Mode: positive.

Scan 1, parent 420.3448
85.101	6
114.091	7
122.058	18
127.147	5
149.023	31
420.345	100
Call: By mass alone: 127.147 C9H19+, 85.101 C6H13+. It comes off at 1126 s.

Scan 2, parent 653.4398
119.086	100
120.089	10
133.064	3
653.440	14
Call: Ion formula probably C40H61O7+. Another ion of the same compound would help confirm this. It comes off at 1156 s.
Fragment ions: m/z 119.086 C9H11+; m/z 653.440 precursor

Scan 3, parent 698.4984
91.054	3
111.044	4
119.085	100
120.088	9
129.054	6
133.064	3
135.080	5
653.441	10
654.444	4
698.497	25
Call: Ion formula probably C42H68NO7+. This scan alone may not settle the call. It comes off at 1158 s.
Fragment ions: m/z 111.044 C6H7O2+; m/z 119.085 C9H11+; m/z 129.054 C6H9O3+; m/z 135.080 C9H11O+; m/z 653.441 C40H61O7+; m/z 698.497 precursor
Possible structures for C42H64O7 [M+NH4]+ (probability): CCCCCCCCCCCCCCCCCC(=O)OCC(O)C1OC(c2ccc(C)c(C)c2)OC2COC(c3ccc(C)c(C)c3)OC21, p=0.21; other, p=0.79

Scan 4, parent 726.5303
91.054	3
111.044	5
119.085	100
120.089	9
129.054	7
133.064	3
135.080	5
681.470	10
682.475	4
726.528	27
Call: Neutral losses: C2H7N to 681.470. By mass alone: 119.085 C9H11+. It comes off at 1204 s.

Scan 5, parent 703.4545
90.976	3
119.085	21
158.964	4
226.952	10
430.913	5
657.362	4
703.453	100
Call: Ion formula probably C42H64NaO7+. Another ion of the same compound would help confirm this. It comes off at 1207 s.

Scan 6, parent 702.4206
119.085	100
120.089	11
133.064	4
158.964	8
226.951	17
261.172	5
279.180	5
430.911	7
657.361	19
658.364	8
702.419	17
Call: Neutral losses: C2H7N to 657.361. By mass alone: 119.085 C9H11+. It comes off at 1212 s.

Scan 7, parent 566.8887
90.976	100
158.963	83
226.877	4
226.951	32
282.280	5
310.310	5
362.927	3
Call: Likely inorganic or metal-containing ion. It comes off at 1222 s.

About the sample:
MS platform: impact II
Sample: method: positive mode, impact II; run type: blank
Project: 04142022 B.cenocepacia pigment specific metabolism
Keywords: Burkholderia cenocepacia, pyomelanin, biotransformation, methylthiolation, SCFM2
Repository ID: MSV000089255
